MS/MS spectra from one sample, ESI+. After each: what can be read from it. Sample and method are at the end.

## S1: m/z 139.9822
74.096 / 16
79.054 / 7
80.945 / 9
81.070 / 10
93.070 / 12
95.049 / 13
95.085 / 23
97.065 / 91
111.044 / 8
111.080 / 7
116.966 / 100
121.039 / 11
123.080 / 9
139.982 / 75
Formula: undetermined. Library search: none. RT = 1.0 min

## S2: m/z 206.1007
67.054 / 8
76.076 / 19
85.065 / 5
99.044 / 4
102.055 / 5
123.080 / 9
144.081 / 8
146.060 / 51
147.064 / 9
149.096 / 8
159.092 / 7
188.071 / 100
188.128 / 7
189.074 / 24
[M+H]+ of C11H12N2O2, probably Tryptophan, NC(Cc1c[nH]c2ccccc12)C(=O)O. Likely class: Indoles and derivatives. The selected precursor is its M+1 isotope peak. RT = 1.0 min

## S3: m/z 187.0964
67.054 / 57 C5H7+
81.070 / 40 C6H9+
85.065 / 24 C5H9O+
95.085 / 28 C7H11+ (C2H4O4 lost)
109.065 / 16 C7H9O+ (C2H6O3 lost)
113.060 / 20 C6H9O2+ (C3H6O2 lost)
123.080 / 100 C8H11O+ (CH2O2 + H2O lost)
141.091 / 37 C8H13O2+ (CH2O2 lost)
146.060 / 62
151.075 / 51 C9H11O2+ (2 H2O lost)
155.034 / 17
164.984 / 22
169.086 / 32 C9H13O3+ (H2O lost)
187.097 / 40 precursor
C9H15O4+; most likely C9H14O4 as [M+H]+. No structure assigned. RT = 1.0 min

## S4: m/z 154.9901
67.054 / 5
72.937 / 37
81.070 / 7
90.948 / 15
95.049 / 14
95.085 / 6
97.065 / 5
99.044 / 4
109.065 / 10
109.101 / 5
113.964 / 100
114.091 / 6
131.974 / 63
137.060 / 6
Likely inorganic or metal-containing ion. RT = 0.9 min

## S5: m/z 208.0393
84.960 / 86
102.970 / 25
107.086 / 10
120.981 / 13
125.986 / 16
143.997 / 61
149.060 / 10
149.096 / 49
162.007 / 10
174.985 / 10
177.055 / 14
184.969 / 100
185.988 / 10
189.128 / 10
Formula: undetermined. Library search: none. RT = 1.2 min

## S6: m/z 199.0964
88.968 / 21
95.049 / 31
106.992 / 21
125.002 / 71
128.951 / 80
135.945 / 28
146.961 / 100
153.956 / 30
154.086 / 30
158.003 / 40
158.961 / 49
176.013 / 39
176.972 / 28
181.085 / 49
Tentative composition C10H15O4+. This scan alone may not settle the call. Much of the strong signal is not assigned to this ion. RT = 1.1 min

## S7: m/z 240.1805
73.028 / 22 C3H5O2+
89.060 / 100 C4H9O2+
93.070 / 12 C7H9+
95.049 / 14 C6H7O+
95.085 / 14 C7H11+
99.044 / 18 C5H7O2+
105.034 / 12
123.080 / 12 C8H11O+
133.086 / 45
163.075 / 18
181.084 / 55
195.123 / 62 C8H19O5+ (C2H7N lost)
217.013 / 14
223.096 / 11
C10H26NO5+; most likely C10H22O5 as [M+NH4]+. No structure assigned. This scan alone may not settle the call. RT = 1.2 min

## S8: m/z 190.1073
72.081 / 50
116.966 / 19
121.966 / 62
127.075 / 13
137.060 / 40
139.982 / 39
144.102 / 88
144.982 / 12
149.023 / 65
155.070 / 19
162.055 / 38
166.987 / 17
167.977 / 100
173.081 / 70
Tentative composition C8H16NO4+. RT = 1.1 min

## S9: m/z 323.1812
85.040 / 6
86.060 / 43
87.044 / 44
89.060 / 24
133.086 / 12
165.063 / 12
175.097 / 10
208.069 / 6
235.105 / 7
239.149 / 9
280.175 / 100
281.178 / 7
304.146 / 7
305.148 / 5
Neutral losses: HNCO to 280.175. Low-mass fragments fit 133.086 C6H13O3+, 89.060 C4H9O2+, 87.044 C4H7O2+, 86.060 C4H8NO+, 85.040 C3H5N2O+. Often a marker: 89.060 (polyethylene glycol unit); isomers are possible. Tentative formulas, best first: C13H27N2O7+, score 0.37. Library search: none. RT = 1.1 min

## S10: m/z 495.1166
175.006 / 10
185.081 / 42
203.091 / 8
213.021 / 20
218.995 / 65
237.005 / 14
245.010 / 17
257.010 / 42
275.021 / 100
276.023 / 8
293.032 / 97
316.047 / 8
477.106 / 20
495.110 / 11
Probably not a sample metabolite as such: iron adduct ion, FeC18H31O12+. RT = 0.9 min

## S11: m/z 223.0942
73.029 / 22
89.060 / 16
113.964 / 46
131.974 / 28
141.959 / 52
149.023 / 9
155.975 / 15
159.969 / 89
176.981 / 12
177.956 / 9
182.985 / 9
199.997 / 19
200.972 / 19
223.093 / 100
Tentative composition C10H16NaO4+. Another ion of the same compound would help confirm this. Much of the strong signal is not assigned to this ion. RT = 1.1 min

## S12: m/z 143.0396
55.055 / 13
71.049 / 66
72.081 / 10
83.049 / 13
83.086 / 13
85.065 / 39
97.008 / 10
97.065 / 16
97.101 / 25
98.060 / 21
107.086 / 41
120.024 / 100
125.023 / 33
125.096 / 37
Low-mass fragments fit 98.060 C5H8NO+, 97.065 C6H9O+, 83.049 C5H7O+, 71.049 C4H7O+. Formula: undetermined. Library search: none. RT = 1.1 min

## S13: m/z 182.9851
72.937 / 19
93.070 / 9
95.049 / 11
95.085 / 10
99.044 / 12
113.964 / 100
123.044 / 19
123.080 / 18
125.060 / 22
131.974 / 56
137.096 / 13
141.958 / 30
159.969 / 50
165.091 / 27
Probably not a sample metabolite as such: iron adduct ion, FeC5H7N2O2+. This scan alone may not settle the call. RT = 0.9 min

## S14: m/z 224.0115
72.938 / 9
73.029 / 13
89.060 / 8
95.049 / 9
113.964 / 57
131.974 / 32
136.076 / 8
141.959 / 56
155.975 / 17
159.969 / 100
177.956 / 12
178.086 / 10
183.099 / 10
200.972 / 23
Probably not a sample metabolite as such: iron adduct ion, FeC7H10N3O2+. RT = 1.0 min

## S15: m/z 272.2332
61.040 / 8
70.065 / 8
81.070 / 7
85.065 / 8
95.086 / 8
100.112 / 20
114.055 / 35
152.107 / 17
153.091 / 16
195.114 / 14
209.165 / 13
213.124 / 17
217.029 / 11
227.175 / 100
Neutral losses: C2H7N to 227.175. Low-mass fragments fit 114.055 C5H8NO2+, 100.112 C6H14N+, 95.086 C7H11+, 85.065 C5H9O+, 81.070 C6H9+, 70.065 C4H8N+. Formula: undetermined. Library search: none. RT = 0.9 min

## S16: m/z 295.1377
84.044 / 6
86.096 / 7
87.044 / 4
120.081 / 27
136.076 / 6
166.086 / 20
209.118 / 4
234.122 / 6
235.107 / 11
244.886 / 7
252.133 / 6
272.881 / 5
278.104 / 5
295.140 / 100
Neutral losses: HNCO to 252.133. Low-mass fragments fit 166.086 C9H12NO2+, 136.076 C8H10NO+, 87.044 C4H7O2+, 86.096 C5H12N+, 84.044 C4H6NO+. Often a marker: 136.076 (tyrosine immonium), 86.096 (leucine or isoleucine immonium), 84.044 (glutamate or glutamine fragment); isomers are possible. Formula: undetermined. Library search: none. RT = 1.2 min

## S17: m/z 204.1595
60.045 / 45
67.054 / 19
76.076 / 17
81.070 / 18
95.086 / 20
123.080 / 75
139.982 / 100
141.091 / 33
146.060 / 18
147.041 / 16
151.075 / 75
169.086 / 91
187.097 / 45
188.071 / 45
Tentative composition C10H22NO3+. This scan alone may not settle the call. Much of the strong signal is not assigned to this ion. RT = 1.1 min

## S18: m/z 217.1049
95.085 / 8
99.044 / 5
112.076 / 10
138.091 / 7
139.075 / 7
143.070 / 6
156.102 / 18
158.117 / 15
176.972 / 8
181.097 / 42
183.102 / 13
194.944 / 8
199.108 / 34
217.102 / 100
Low-mass fragments fit 143.070 C7H11O3+, 138.091 C8H12NO+, 112.076 C6H10NO+. Formula: undetermined. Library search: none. RT = 1.0 min

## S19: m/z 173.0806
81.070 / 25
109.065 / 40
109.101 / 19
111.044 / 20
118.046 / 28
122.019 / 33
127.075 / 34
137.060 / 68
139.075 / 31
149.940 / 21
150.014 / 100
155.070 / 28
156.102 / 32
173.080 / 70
Composition C8H13O4+; not identified further. RT = 0.9 min

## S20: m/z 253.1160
59.049 / 4 C3H7O+
87.044 / 7 C4H7O2+
89.060 / 15 C4H9O2+
95.085 / 3 C7H11+
99.044 / 3 C5H7O2+
103.039 / 13 C4H7O3+
103.075 / 3 C5H11O2+
121.086 / 4 C5H13O3+
131.070 / 4 C6H11O3+
133.086 / 9 C6H13O3+
193.084 / 5 C9H14NaO3+ (CH4N2O lost)
209.118 / 4
209.139 / 3
253.117 / 100 precursor
Tentative composition C10H18N2NaO4+. This spectrum alone may not be enough to confirm it. RT = 1.0 min.
Candidates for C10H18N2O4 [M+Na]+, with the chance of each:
- N,N'-Diacetyl-lysine, CC(=O)NCCCCC(NC(C)=O)C(=O)O, p=47%
- none of these, p=53%

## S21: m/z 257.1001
81.070 / 4 C6H9+
89.060 / 4 C4H9O2+
95.085 / 6 C7H11+
99.044 / 6 C5H7O2+
109.065 / 4 C7H9O+
111.081 / 15 C7H11O+
129.066 / 5
130.050 / 9
137.060 / 8 C8H9O2+
140.068 / 11
147.076 / 6
197.117 / 6
234.952 / 9
257.099 / 100 precursor
Tentative composition C10H18NaO6+. Another ion of the same compound would help confirm this. RT = 1.2 min

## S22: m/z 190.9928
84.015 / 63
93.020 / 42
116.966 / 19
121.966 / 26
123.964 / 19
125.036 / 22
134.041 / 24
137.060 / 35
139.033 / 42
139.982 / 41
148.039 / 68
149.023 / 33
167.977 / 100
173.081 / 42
Likely inorganic or metal-containing ion. This scan alone may not settle the call. RT = 0.9 min

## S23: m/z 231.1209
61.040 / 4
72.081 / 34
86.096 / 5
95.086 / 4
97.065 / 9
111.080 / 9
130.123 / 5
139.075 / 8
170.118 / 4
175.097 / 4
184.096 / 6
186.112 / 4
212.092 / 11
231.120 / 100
Low-mass fragments fit 111.080 C7H11O+, 97.065 C6H9O+, 95.086 C7H11+, 86.096 C5H12N+, 72.081 C4H10N+. Formula: undetermined. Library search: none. RT = 1.0 min

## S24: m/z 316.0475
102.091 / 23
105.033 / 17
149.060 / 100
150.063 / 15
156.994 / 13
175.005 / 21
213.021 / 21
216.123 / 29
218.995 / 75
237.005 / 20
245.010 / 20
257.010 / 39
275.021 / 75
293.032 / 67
Probably not a sample metabolite as such: calcium adduct ion, CaC8H19NO7Cl+. RT = 0.9 min

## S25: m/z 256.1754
57.070 / 5 C4H9+
81.070 / 5 C6H9+
83.085 / 5 C6H11+
89.060 / 100 C4H9O2+
95.086 / 5 C7H11+
107.070 / 5 C4H11O3+
109.065 / 4 C7H9O+
111.080 / 8 C7H11O+
133.086 / 67 C6H13O3+
137.060 / 4 C8H9O2+
151.096 / 7 C6H15O4+
177.112 / 10 C8H17O4+ (C2H9NO2 lost)
239.149 / 91 C10H23O6+ (NH3 lost)
240.152 / 6
[M+NH4]+ of C10H22O6; best candidate, uncertain: pentaethylene glycol, OCCOCCOCCOCCOCCO. RT = 1.0 min.
Candidates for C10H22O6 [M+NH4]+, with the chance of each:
- pentaethylene glycol, OCCOCCOCCOCCOCCO, p=63%
- none of these, p=37%

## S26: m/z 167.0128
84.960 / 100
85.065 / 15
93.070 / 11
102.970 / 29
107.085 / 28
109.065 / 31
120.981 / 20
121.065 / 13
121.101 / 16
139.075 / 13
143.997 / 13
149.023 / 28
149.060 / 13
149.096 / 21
Likely inorganic or metal-containing ion. This scan alone may not settle the call. RT = 1.1 min

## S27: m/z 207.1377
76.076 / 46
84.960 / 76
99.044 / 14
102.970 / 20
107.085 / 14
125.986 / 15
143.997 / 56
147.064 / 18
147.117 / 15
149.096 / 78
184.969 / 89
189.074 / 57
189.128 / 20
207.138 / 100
Composition C13H19O2+; not identified further. RT = 0.9 min

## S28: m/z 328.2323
87.044 / 3
89.060 / 100 C4H9O2+
90.063 / 3
107.070 / 4
133.086 / 64 C6H13O3+
134.089 / 4
159.083 / 3
177.112 / 22 C8H17O4+
195.123 / 4
239.149 / 4 C10H23O6+ (C4H11NO lost)
247.133 / 3
283.175 / 84 C12H27O7+ (C2H7N lost)
284.178 / 7
328.237 / 7
[M+NH4]+ of C14H30O7; best candidate, uncertain: CCOCCOCCOCCOCCOCCOCCO. Likely class: Organooxygen compounds. RT = 0.9 min.
Candidates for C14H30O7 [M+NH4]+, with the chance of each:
- CCOCCOCCOCCOCCOCCOCCO, p=62%
- none of these, p=38%

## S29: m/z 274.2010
61.040 / 22
83.086 / 27 C6H11+
84.044 / 22 C4H6NO+
95.086 / 27 C7H11+
111.080 / 100 C7H11O+
129.066 / 47
130.050 / 64 C5H8NO3+
140.107 / 29 C8H14NO+
147.076 / 55
151.075 / 26
169.086 / 25
228.178 / 43
251.995 / 20
257.150 / 65
Tentative composition C14H28NO4+. This scan alone may not settle the call. RT = 1.2 min

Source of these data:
Source given for the study: built environment
MS platform: Q Exactive
Setting: office building
Surface location: stair_handrail
Material: metal surface swab
Method: C18 positive ESI Q Exactive Plus
Extract: 50% ethanol
Study: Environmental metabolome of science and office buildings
